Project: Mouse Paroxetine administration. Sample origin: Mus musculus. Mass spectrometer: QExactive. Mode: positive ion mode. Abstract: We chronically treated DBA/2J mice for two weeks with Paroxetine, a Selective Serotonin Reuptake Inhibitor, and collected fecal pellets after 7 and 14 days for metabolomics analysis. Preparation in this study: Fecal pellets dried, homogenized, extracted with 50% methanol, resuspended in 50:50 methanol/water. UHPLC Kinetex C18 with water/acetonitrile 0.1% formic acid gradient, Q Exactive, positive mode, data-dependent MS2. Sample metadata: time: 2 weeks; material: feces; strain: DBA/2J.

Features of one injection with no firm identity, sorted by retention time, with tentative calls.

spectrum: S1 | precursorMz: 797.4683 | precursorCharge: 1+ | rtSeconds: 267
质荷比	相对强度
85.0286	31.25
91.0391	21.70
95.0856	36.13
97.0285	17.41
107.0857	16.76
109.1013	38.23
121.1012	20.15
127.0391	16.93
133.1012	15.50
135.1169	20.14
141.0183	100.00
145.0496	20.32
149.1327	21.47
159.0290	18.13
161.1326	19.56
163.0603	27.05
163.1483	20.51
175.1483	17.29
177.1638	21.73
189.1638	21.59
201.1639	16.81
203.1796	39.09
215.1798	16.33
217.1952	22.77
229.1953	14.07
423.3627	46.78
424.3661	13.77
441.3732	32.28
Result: Tentatively Soyasaponin III, CC1(C)CC(O)C2(C)CCC3(C)C(=CCC4C5(C)CCC(OC6OC(C(=O)O)C(O)C(O)C6OC6OC(CO)C(O)C(O)C6O)C(C)(CO)C5CCC43C)C2C1 or a related isomer (C42H68O14, [M+H]+). (p = 0.52).
Fragment ions: 85.0286 C4H5O2+ | 91.0391 C3H7O3+ | 95.0856 C7H11+ | 97.0285 C5H5O2+ | 107.0857 C8H11+ | 109.1013 C8H13+ | 121.1012 C9H13+ | 127.0391 C6H7O3+ | 133.1012 C10H13+ | 135.1169 C10H15+ | 141.0183 C6H5O4+ | 145.0496 C6H9O4+ | 149.1327 C11H17+ | 159.0290 C6H7O5+ | 161.1326 C12H17+ | 163.0603 C6H11O5+ | 163.1483 C12H19+ | 175.1483 C13H19+ | 177.1638 C13H21+ | 189.1638 C14H21+ | 201.1639 C15H21+ | 203.1796 C15H23+ | 215.1798 C16H23+ | 217.1952 C16H25+ | 229.1953 C17H25+ | 423.3627 C30H47O+ | 441.3732 C30H49O2+
Ranked candidates for C42H68O14 [M+H]+: Soyasaponin III, CC1(C)CC(O)C2(C)CCC3(C)C(=CCC4C5(C)CCC(OC6OC(C(=O)O)C(O)C(O)C6OC6OC(CO)C(O)C(O)C6O)C(C)(CO)C5CCC43C)C2C1, p=0.29 | not listed, p=0.71

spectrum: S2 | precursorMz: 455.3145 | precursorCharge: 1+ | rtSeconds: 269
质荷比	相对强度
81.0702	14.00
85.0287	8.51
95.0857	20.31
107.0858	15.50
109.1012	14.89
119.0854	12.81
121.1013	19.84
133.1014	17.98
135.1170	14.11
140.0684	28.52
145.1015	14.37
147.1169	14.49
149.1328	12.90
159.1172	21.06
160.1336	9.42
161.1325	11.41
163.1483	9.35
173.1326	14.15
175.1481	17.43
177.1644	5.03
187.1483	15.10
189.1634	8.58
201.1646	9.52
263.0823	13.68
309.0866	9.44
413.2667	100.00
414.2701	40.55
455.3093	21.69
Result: The ion is C29H43O4+. This scan alone may not settle the call. (p = 0.96).
Fragment ions: 81.0702 C6H9+ | 85.0287 C4H5O2+ | 95.0857 C7H11+ | 107.0858 C8H11+ | 109.1012 C8H13+ | 119.0854 C9H11+ | 121.1013 C9H13+ | 133.1014 C10H13+ | 135.1170 C10H15+ | 145.1015 C11H13+ | 147.1169 C11H15+ | 149.1328 C11H17+ | 159.1172 C12H15+ | 161.1325 C12H17+ | 163.1483 C12H19+ | 173.1326 C13H17+ | 175.1481 C13H19+ | 177.1644 C13H21+ | 187.1483 C14H19+ | 189.1634 C14H21+ | 201.1646 C15H21+ | 413.2667 C26H37O4+ (loss of C3H6)

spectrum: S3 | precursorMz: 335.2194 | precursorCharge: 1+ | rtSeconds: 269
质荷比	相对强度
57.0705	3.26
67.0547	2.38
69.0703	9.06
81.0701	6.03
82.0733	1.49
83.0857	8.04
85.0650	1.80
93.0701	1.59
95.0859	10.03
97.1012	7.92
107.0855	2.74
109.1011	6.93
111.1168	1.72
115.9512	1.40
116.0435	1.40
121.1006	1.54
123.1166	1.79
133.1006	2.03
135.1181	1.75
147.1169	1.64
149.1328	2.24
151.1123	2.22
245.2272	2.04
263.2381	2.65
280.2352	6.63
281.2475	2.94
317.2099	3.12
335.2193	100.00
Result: Likely formula C18H32O4 ([M+Na]+, ion C18H32NaO4+). (p = 0.81).
Fragment ions: 57.0705 C4H9+ | 67.0547 C5H7+ | 69.0703 C5H9+ | 81.0701 C6H9+ | 83.0857 C6H11+ | 85.0650 C5H9O+ | 93.0701 C7H9+ | 95.0859 C7H11+ | 97.1012 C7H13+ | 107.0855 C8H11+ | 109.1011 C8H13+ | 111.1168 C8H15+ | 121.1006 C9H13+ | 123.1166 C9H15+ | 133.1006 C10H13+ | 147.1169 C11H15+ | 149.1328 C11H17+ | 151.1123 C10H15O+ | 317.2099 C18H30NaO3+ (loss of H2O) | 335.2193 precursor

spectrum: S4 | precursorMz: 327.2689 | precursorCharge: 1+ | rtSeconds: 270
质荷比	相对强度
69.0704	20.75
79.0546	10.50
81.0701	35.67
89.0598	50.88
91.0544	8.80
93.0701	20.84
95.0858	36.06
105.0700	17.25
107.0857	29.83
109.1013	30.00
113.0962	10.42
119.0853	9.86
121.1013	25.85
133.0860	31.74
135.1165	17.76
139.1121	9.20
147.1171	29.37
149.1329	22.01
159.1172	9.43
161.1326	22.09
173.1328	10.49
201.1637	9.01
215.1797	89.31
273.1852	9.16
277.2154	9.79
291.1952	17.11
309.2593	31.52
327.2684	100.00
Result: Ion formula probably C23H35O+. (p = 0.78).
Fragment ions: 69.0704 C5H9+ | 79.0546 C6H7+ | 81.0701 C6H9+ | 91.0544 C7H7+ | 93.0701 C7H9+ | 95.0858 C7H11+ | 105.0700 C8H9+ | 107.0857 C8H11+ | 109.1013 C8H13+ | 113.0962 C7H13O+ | 119.0853 C9H11+ | 121.1013 C9H13+ | 135.1165 C10H15+ | 139.1121 C9H15O+ | 147.1171 C11H15+ | 149.1329 C11H17+ | 159.1172 C12H15+ | 161.1326 C12H17+ | 173.1328 C13H17+ | 201.1637 C15H21+ | 215.1797 C16H23+ | 309.2593 C23H33+ (loss of H2O) | 327.2684 precursor

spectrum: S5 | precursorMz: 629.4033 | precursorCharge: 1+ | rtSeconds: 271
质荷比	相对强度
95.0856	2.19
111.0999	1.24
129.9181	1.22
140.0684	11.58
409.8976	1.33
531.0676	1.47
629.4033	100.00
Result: The ion is C35H58NaO8+. This ion alone may not settle the call.

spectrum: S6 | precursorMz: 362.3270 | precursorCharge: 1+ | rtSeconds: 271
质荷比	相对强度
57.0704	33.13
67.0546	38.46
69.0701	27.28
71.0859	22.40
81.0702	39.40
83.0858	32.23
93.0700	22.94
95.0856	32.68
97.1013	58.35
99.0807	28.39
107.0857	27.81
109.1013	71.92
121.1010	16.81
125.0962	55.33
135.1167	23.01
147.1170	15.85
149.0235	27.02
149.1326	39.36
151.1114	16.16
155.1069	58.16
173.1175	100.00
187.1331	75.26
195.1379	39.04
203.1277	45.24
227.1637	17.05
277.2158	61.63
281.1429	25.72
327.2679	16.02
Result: Likely formula C20H40O4 ([M+NH4]+, ion C20H44NO4+). This scan alone may not settle the call. (p = 0.84).
Fragment ions: 57.0704 C4H9+ | 67.0546 C5H7+ | 69.0701 C5H9+ | 71.0859 C5H11+ | 81.0702 C6H9+ | 83.0858 C6H11+ | 93.0700 C7H9+ | 95.0856 C7H11+ | 97.1013 C7H13+ | 99.0807 C6H11O+ | 107.0857 C8H11+ | 109.1013 C8H13+ | 121.1010 C9H13+ | 125.0962 C8H13O+ | 135.1167 C10H15+ | 147.1170 C11H15+ | 149.1326 C11H17+ | 151.1114 C10H15O+ | 155.1069 C9H15O2+ | 173.1175 C9H17O3+ | 187.1331 C10H19O3+ | 195.1379 C12H19O2+

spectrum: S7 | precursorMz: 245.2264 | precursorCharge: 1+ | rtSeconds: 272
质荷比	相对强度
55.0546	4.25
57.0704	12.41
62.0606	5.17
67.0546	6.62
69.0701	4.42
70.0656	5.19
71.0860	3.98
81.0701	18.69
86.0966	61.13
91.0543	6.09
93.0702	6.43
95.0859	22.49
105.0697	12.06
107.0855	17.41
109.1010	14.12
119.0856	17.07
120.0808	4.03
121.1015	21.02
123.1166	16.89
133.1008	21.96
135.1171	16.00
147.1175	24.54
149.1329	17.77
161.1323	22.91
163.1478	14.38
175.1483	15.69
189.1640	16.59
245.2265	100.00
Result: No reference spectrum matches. No confident formula. Precursor loses C4H8 to 189.1640. Small ions: 163.1478 C12H19+, 161.1323 C12H17+, 149.1329 C11H17+, 147.1175 C11H15+, 135.1171 C10H15+, 133.1008 C10H13+, 123.1166 C9H15+, 121.1015 C9H13+, 119.0856 C9H11+, 109.1010 C8H13+, 107.0855 C8H11+, 105.0697 C8H9+, 95.0859 C7H11+, 93.0702 C7H9+, 91.0543 C7H7+, 81.0701 C6H9+, 71.0860 C5H11+, 69.0701 C5H9+, 67.0546 C5H7+, 57.0704 C4H9+, 55.0546 C4H7+.

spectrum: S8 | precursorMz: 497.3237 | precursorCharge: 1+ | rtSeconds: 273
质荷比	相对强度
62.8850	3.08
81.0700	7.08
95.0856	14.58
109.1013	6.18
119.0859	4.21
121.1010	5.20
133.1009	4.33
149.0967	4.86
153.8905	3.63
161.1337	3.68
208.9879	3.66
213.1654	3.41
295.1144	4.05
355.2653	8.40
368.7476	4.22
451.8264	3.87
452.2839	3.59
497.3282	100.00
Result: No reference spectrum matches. No confident formula. Small ions: 149.0967 C10H13O+, 133.1009 C10H13+, 121.1010 C9H13+, 119.0859 C9H11+, 109.1013 C8H13+, 95.0856 C7H11+, 81.0700 C6H9+.

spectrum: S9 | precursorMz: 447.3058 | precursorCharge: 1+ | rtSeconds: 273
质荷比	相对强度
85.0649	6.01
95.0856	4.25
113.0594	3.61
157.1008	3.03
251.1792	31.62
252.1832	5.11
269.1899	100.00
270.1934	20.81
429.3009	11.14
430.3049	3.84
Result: Ion formula probably C25H44NaO5+. This ion alone may not settle the call.

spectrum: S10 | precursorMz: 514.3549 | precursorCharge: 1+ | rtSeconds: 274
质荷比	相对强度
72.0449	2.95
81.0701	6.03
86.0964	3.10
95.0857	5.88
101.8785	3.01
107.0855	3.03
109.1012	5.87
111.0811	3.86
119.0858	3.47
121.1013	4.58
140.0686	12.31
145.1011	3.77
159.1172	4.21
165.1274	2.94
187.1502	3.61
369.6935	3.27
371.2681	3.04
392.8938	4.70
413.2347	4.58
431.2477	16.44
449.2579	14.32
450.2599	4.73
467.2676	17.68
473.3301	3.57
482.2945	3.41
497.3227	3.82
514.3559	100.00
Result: Ion formula probably C31H48NO5+. This scan alone may not settle the call.

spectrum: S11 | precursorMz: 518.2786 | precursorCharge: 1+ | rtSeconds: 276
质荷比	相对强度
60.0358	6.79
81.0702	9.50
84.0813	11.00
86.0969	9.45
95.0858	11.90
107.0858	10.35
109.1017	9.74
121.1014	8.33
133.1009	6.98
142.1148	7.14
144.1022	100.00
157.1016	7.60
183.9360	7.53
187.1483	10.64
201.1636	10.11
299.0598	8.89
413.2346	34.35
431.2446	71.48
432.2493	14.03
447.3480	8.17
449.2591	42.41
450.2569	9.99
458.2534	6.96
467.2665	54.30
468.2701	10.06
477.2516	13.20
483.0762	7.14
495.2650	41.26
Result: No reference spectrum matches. Ranked ion formulas (unconfirmed): C25H44NO8S+, score 0.30. Small ions: 157.1016 C12H13+, 133.1009 C10H13+, 121.1014 C9H13+, 109.1017 C8H13+, 107.0858 C8H11+, 95.0858 C7H11+, 86.0969 C5H12N+, 84.0813 C5H10N+, 81.0702 C6H9+.

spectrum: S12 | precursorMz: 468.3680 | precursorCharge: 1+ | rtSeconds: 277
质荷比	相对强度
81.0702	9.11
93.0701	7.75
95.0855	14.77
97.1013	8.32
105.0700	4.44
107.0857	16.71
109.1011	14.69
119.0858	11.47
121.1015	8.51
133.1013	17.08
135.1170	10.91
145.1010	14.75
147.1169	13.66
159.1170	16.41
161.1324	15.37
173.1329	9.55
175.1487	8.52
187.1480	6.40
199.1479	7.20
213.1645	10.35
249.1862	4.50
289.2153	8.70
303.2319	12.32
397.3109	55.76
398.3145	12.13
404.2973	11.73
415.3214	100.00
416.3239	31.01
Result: [M+NH4]+ of C27H46O5, probably trihydroxycholestanoic acid, CC(CCCC(C)C1CCC2C3C(O)CC4CC(O)CCC4(C)C3CC(O)C12C)C(=O)O. Likely class: Steroids and steroid derivatives. (p = 0.75).
Fragment ions: 81.0702 C6H9+ | 93.0701 C7H9+ | 95.0855 C7H11+ | 97.1013 C7H13+ | 105.0700 C8H9+ | 107.0857 C8H11+ | 109.1011 C8H13+ | 119.0858 C9H11+ | 121.1015 C9H13+ | 133.1013 C10H13+ | 135.1170 C10H15+ | 145.1010 C11H13+ | 147.1169 C11H15+ | 159.1170 C12H15+ | 161.1324 C12H17+ | 173.1329 C13H17+ | 175.1487 C13H19+ | 187.1480 C14H19+ | 199.1479 C15H19+ | 213.1645 C16H21+ | 249.1862 C16H25O2+ | 397.3109 C27H41O2+ (loss of H9NO3) | 415.3214 C27H43O3+ (loss of 2 H2O + NH3)
Ranked candidates for C27H46O5 [M+NH4]+: trihydroxycholestanoic acid, CC(CCCC(C)C1CCC2C3C(O)CC4CC(O)CCC4(C)C3CC(O)C12C)C(=O)O, p=0.75 | CC(CCCC(C)C1CC(O)C2C3C(O)CC4CC(O)CCC4(C)C3CCC12C)C(=O)O, p=0.03 | not listed, p=0.22

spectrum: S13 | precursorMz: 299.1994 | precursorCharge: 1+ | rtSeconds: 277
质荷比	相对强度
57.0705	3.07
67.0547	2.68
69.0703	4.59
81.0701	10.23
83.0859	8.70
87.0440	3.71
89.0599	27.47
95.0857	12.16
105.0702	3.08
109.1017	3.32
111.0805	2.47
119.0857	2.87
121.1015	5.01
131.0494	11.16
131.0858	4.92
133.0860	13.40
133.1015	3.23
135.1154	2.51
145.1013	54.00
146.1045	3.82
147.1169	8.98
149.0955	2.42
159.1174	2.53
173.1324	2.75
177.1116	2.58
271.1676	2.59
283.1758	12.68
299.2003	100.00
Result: Likely formula C20H26O2 ([M+H]+, ion C20H27O2+). (p = 0.72).
Fragment ions: 57.0705 C4H9+ | 67.0547 C5H7+ | 69.0703 C5H9+ | 81.0701 C6H9+ | 83.0859 C6H11+ | 87.0440 C4H7O2+ | 95.0857 C7H11+ | 105.0702 C8H9+ | 109.1017 C8H13+ | 111.0805 C7H11O+ | 119.0857 C9H11+ | 121.1015 C9H13+ | 131.0494 C9H7O+ | 131.0858 C10H11+ | 133.1015 C10H13+ | 145.1013 C11H13+ | 147.1169 C11H15+ | 149.0955 C10H13O+ | 159.1174 C12H15+ | 173.1324 C13H17+ | 299.2003 precursor
Ranked candidates: CC(C)(O)c1ccc2c(c1)CCC1C(C)(C(=O)O)CCCC21C as [M+H-H2O]+, p=0.17 | C=C(C)c1ccc2c(c1)CCC1C(C)(C(=O)O)CCCC21C as [M+H]+, p=0.12 | C=CCc1ccc2c(c1)CCC1C(C)(C(=O)O)CCCC21C as [M+H]+, p=0.07 | not listed, p=0.64

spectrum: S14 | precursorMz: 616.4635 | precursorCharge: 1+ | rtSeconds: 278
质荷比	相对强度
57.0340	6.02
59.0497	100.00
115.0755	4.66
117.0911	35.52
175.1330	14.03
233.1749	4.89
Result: [M+NH4]+ of C30H62O11, probably PPG (10), CC(O)COC(C)COC(C)COC(C)COC(C)COC(C)COC(C)COC(C)COC(C)COC(C)CO. Likely class: Organooxygen compounds. (p = 0.81).
Fragment ions: 57.0340 C3H5O+ | 59.0497 C3H7O+ | 115.0755 C6H11O2+ | 117.0911 C6H13O2+ | 175.1330 C9H19O3+ | 233.1749 C12H25O4+
Ranked candidates for C30H62O11 [M+NH4]+: PPG (10), CC(O)COC(C)COC(C)COC(C)COC(C)COC(C)COC(C)COC(C)COC(C)COC(C)CO, p=0.81 | CC(O)COC(C)COC(C)COC(C)COC(C)COCC(C)OCC(C)OCC(C)OCC(C)OCC(C)O, p=0.06 | not listed, p=0.13

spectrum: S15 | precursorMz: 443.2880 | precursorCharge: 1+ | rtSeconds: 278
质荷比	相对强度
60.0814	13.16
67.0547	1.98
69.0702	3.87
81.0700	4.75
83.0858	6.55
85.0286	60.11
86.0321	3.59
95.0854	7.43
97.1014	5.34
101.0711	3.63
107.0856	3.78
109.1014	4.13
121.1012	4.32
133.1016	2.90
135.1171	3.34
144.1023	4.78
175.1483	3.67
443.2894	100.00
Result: Ion formula probably C24H40N2NaO4+. This ion alone may not settle the call. (p = 0.73).
Fragment ions: 60.0814 C3H10N+ | 69.0702 C5H9+ | 81.0700 C6H9+ | 83.0858 C6H11+ | 85.0286 C4H5O2+ | 95.0854 C7H11+ | 97.1014 C7H13+ | 101.0711 C4H9N2O+ | 107.0856 C8H11+ | 109.1014 C8H13+ | 121.1012 C9H13+ | 133.1016 C10H13+ | 135.1171 C10H15+ | 144.1023 C7H14NO2+ | 175.1483 C13H19+ | 443.2894 precursor

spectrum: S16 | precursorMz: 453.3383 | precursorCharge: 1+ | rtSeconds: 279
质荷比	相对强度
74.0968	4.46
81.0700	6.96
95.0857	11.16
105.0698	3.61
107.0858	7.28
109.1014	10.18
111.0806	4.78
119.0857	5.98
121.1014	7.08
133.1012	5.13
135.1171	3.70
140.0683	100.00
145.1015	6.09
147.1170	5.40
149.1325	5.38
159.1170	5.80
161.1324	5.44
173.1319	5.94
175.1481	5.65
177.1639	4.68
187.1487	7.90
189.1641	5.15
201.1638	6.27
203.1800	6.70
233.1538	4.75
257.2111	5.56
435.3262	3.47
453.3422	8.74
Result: Ion formula probably C30H45O3+. This ion alone may not settle the call. Some main peaks are unassigned, so the spectrum may be mixed.

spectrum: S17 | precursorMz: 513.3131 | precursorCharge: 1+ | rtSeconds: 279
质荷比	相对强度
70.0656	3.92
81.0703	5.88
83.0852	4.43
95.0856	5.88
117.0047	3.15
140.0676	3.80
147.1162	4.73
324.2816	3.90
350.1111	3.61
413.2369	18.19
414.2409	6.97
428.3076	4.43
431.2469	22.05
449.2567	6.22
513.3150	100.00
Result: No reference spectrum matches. No confident formula. Small ions: 147.1162 C11H15+, 95.0856 C7H11+, 83.0852 C6H11+, 81.0703 C6H9+, 70.0656 C4H8N+.

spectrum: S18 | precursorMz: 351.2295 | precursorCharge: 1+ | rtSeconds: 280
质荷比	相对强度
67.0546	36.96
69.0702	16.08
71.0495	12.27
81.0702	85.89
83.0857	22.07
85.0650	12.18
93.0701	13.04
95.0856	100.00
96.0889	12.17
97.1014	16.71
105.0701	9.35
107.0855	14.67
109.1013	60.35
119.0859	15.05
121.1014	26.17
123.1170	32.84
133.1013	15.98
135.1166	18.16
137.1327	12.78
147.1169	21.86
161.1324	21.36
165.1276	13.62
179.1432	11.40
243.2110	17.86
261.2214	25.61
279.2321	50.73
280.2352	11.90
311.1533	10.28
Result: Ion formula probably C24H31O2+. Possibly formed in the source. (p = 0.64).
Fragment ions: 67.0546 C5H7+ | 69.0702 C5H9+ | 71.0495 C4H7O+ | 81.0702 C6H9+ | 83.0857 C6H11+ | 85.0650 C5H9O+ | 93.0701 C7H9+ | 95.0856 C7H11+ | 97.1014 C7H13+ | 105.0701 C8H9+ | 107.0855 C8H11+ | 109.1013 C8H13+ | 119.0859 C9H11+ | 121.1014 C9H13+ | 123.1170 C9H15+ | 133.1013 C10H13+ | 135.1166 C10H15+ | 137.1327 C10H17+ | 147.1169 C11H15+ | 161.1324 C12H17+ | 165.1276 C11H17O+ | 179.1432 C12H19O+ | 243.2110 C18H27+

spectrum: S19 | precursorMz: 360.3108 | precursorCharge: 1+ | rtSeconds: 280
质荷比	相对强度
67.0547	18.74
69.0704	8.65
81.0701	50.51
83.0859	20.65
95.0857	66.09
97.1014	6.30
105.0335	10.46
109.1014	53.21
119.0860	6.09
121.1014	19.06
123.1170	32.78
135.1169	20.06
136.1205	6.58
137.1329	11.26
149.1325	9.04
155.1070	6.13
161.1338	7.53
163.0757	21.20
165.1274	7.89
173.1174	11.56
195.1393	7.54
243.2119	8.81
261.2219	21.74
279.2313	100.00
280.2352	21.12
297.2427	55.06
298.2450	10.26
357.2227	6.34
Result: Likely formula C20H38O4 ([M+NH4]+, ion C20H42NO4+). (p = 0.86).
Fragment ions: 67.0547 C5H7+ | 69.0704 C5H9+ | 81.0701 C6H9+ | 83.0859 C6H11+ | 95.0857 C7H11+ | 97.1014 C7H13+ | 105.0335 C7H5O+ | 109.1014 C8H13+ | 119.0860 C9H11+ | 121.1014 C9H13+ | 123.1170 C9H15+ | 135.1169 C10H15+ | 137.1329 C10H17+ | 149.1325 C11H17+ | 155.1070 C9H15O2+ | 165.1274 C11H17O+ | 173.1174 C9H17O3+ | 195.1393 C12H19O2+ | 243.2119 C18H27+ | 261.2219 C18H29O+ (loss of C2H13NO3) | 279.2313 C18H31O2+ (loss of C2H11NO2) | 297.2427 C18H33O3+ (loss of C2H9NO)
